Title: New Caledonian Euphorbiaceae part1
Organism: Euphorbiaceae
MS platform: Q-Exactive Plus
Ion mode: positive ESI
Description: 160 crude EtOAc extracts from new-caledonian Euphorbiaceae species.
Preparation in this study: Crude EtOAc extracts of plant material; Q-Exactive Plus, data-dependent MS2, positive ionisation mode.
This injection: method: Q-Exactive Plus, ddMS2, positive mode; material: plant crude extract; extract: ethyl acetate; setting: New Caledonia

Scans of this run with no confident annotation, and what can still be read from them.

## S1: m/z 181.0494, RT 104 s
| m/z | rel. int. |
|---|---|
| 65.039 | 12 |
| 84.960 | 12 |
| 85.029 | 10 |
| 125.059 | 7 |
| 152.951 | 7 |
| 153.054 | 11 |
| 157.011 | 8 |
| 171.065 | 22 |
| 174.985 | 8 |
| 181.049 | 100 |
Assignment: By mass alone: 125.059 C7H9O2+, 85.029 C4H5O2+, 65.039 C5H5+. Formula: undetermined. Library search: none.

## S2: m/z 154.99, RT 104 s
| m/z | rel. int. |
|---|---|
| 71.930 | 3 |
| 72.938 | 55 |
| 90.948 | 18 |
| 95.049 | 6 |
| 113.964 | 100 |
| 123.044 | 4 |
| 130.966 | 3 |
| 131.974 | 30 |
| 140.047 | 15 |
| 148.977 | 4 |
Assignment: Likely inorganic or metal-containing ion. (p = 0.80)

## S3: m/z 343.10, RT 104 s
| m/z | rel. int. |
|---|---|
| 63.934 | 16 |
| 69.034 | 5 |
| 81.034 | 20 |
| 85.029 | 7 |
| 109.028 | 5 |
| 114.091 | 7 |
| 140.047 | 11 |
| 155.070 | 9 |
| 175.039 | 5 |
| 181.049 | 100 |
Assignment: By mass alone: 114.091 C6H12NO+, 109.028 C6H5O2+, 85.029 C4H5O2+, 81.034 C5H5O+, 69.034 C4H5O+. Formula: undetermined. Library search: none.

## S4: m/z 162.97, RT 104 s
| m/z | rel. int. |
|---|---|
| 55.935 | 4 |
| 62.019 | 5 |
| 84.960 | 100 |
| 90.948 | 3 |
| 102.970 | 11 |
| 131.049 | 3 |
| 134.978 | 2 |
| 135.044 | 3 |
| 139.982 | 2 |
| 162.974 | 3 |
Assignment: Likely inorganic or metal-containing ion. (p = 0.80)

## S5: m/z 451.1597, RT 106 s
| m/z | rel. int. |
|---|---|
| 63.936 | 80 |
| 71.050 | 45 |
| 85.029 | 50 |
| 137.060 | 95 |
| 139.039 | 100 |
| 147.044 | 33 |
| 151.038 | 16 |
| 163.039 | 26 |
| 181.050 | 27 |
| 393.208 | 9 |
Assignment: By mass alone: 139.039 C7H7O3+, 85.029 C4H5O2+, 71.050 C4H7O+. Formula: undetermined. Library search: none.

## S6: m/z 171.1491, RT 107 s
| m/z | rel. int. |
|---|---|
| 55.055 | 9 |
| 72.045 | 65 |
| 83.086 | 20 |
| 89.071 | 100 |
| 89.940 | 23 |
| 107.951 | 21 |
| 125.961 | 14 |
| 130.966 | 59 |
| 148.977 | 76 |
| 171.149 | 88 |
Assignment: By mass alone: 89.071 C3H9N2O+, 83.086 C6H11+, 72.045 C3H6NO+, 55.055 C4H7+. Formula: undetermined. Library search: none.

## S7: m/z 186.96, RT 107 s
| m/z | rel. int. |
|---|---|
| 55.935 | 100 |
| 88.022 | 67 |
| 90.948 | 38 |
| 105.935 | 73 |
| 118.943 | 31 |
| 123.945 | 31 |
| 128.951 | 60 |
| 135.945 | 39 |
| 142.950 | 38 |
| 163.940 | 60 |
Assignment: Likely inorganic or metal-containing ion. (p = 0.80)

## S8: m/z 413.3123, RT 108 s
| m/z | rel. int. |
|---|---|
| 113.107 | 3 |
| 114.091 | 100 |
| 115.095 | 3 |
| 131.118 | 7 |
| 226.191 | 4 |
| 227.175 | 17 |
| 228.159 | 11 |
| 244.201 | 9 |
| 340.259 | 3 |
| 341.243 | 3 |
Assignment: By mass alone: 131.118 C6H15N2O+, 114.091 C6H12NO+. Formula: undetermined. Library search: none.

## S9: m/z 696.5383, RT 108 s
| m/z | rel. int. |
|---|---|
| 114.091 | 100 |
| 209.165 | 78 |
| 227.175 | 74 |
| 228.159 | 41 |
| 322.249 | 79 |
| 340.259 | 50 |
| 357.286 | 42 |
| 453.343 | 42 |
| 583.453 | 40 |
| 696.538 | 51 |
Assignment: By mass alone: 114.091 C6H12NO+. Formula: undetermined. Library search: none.

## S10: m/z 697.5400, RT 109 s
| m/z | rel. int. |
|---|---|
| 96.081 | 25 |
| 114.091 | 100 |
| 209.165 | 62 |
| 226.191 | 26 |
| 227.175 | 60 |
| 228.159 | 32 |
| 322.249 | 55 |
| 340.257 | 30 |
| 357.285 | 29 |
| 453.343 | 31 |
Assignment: Likely formula C36H69N7O6 ([M+H]+, ion C36H70N7O6+). What was isolated is the M+1 isotope of that ion. (p = 0.72)

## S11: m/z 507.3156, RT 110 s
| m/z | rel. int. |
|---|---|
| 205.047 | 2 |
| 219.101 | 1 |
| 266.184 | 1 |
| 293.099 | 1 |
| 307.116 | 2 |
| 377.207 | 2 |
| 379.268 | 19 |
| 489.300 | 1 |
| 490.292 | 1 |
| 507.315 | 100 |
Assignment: Formula: undetermined. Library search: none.

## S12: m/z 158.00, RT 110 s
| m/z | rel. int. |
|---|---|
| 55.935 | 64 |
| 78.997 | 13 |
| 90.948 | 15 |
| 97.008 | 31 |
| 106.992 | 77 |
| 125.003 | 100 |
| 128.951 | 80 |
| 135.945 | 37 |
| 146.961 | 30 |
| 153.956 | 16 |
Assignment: Likely inorganic or metal-containing ion. (p = 0.80)

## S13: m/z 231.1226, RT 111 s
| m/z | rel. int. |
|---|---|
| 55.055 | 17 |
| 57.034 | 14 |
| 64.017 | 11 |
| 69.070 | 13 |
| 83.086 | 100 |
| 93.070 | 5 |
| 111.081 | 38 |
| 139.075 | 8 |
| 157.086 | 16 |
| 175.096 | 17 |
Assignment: By mass alone: 157.086 C8H13O3+, 111.081 C7H11O+, 93.070 C7H9+, 83.086 C6H11+, 69.070 C5H9+, 55.055 C4H7+. Formula: undetermined. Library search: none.

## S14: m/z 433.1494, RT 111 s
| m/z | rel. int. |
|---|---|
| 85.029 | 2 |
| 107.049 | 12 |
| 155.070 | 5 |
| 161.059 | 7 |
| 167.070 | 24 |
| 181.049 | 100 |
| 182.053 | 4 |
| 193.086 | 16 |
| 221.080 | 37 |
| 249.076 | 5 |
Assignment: By mass alone: 155.070 C8H11O3+, 107.049 C7H7O+. Formula: undetermined. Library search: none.

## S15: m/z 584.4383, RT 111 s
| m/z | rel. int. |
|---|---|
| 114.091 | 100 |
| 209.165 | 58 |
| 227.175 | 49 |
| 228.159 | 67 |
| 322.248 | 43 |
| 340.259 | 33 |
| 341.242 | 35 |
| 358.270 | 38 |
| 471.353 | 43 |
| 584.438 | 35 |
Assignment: By mass alone: 114.091 C6H12NO+. Formula: undetermined. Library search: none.

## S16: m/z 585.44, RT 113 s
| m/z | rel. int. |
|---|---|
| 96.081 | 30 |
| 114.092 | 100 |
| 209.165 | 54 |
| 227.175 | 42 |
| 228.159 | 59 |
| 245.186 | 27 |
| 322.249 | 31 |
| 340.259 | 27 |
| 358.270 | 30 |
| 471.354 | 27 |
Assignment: Tentatively NCCCCCC(=O)NCCCCCC(=O)NCCCCCC(=O)NCCCCCC(=O)NCCCCCC(=O)O (C30H57N5O6, [M+H]+). What was isolated is the M+1 isotope of that ion. (p = 0.56)

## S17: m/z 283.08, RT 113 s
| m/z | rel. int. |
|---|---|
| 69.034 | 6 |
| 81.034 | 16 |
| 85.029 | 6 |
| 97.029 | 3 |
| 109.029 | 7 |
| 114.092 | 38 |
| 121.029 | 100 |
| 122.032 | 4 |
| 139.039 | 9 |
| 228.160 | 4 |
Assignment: By mass alone: 139.039 C7H7O3+, 109.029 C6H5O2+, 85.029 C4H5O2+, 81.034 C5H5O+, 69.034 C4H5O+. Formula: undetermined. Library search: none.

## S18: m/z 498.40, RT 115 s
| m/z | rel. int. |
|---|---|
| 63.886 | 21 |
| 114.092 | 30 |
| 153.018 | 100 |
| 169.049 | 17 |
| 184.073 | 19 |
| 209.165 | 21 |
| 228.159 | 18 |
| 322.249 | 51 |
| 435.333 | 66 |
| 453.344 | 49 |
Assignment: By mass alone: 114.092 C6H12NO+. Formula: undetermined. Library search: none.

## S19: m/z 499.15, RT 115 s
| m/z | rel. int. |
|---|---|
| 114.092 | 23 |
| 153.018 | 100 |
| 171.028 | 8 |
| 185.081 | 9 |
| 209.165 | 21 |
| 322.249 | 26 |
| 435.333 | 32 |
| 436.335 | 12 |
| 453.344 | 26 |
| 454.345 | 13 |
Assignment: By mass alone: 114.092 C6H12NO+. Formula: undetermined. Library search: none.

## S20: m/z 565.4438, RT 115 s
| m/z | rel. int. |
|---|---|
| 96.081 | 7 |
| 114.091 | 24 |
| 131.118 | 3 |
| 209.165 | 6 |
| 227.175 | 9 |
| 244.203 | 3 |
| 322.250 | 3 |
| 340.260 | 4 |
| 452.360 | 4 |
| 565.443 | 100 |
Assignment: By mass alone: 131.118 C6H15N2O+, 114.091 C6H12NO+, 96.081 C6H10N+. Formula: undetermined. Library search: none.

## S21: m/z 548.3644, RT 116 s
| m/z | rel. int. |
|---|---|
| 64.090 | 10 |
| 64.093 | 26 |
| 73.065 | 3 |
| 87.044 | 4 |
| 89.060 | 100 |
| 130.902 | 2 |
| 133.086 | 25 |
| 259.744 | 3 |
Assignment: By mass alone: 133.086 C6H13O3+, 89.060 C4H9O2+. Formula: undetermined. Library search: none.

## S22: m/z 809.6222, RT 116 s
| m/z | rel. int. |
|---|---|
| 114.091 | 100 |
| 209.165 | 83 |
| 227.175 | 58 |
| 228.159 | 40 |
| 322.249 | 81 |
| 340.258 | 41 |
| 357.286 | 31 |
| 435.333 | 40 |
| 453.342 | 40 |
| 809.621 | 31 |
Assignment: By mass alone: 114.091 C6H12NO+. Formula: undetermined. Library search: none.

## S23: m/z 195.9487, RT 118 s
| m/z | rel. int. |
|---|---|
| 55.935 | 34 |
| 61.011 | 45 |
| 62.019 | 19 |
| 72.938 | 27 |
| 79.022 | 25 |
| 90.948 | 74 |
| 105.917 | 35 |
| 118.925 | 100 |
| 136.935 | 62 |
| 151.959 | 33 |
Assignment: Likely inorganic or metal-containing ion. (p = 0.80)

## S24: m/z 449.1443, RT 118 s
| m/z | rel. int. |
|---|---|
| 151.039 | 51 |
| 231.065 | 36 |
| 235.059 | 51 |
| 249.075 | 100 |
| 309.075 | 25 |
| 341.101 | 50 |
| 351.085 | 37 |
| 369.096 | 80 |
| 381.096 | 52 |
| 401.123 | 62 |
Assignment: Formula: undetermined. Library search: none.

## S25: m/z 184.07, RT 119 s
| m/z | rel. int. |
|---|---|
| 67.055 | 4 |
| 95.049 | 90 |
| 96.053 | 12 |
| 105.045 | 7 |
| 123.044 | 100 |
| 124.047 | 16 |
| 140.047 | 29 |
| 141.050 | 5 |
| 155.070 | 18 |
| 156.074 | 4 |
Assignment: By mass alone: 105.045 C6H5N2+. Formula: undetermined. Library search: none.

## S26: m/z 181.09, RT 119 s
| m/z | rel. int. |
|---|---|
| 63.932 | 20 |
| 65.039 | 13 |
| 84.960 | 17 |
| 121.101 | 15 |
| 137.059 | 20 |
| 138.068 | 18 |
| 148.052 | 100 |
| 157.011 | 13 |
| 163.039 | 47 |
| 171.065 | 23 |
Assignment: Formula: undetermined. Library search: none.

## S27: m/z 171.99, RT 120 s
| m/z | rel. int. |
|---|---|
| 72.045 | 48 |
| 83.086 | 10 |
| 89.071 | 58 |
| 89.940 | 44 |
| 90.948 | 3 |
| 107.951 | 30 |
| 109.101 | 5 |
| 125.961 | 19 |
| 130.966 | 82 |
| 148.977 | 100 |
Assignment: Likely inorganic or metal-containing ion. (p = 0.80)

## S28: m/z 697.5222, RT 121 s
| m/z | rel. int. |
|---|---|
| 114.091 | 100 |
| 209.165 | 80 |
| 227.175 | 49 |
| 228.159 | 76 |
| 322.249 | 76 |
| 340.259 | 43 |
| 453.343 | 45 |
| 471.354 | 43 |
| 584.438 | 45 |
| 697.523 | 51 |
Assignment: By mass alone: 114.091 C6H12NO+. Formula: undetermined. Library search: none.

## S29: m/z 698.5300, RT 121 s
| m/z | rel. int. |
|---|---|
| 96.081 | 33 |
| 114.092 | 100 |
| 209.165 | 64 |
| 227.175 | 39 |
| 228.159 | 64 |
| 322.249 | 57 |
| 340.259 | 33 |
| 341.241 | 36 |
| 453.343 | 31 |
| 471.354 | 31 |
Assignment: By mass alone: 114.092 C6H12NO+, 96.081 C6H10N+. Formula: undetermined. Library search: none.

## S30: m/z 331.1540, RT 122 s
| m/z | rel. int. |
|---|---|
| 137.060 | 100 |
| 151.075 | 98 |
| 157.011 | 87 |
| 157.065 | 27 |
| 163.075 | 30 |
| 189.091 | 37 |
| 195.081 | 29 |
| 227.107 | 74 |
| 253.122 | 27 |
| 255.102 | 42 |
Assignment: Formula: undetermined. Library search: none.

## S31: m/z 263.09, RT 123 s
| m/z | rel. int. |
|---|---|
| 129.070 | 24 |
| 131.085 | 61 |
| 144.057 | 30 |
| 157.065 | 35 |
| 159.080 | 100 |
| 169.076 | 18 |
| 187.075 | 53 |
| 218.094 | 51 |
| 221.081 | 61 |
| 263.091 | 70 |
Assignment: By mass alone: 131.085 C10H11+, 129.070 C10H9+. Formula: undetermined. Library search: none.

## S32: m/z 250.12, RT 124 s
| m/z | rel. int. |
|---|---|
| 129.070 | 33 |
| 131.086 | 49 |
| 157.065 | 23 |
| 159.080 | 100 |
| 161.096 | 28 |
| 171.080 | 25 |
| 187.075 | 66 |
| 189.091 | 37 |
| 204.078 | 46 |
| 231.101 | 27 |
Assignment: By mass alone: 131.086 C10H11+, 129.070 C10H9+. Formula: undetermined. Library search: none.

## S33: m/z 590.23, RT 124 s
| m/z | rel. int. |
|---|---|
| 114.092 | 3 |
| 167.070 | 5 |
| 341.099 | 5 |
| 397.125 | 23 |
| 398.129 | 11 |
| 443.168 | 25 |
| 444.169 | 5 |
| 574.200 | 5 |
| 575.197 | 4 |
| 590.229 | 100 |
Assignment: Likely formula C28H38O12 ([M+Na]+, ion C28H38NaO12+). What was isolated is the M+1 isotope of that ion. (p = 0.85)

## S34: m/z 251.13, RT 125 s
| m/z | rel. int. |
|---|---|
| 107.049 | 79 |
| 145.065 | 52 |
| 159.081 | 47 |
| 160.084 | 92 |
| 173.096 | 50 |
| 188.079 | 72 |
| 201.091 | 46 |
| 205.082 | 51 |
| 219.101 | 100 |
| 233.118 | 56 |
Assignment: By mass alone: 107.049 C7H7O+. Formula: undetermined. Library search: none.
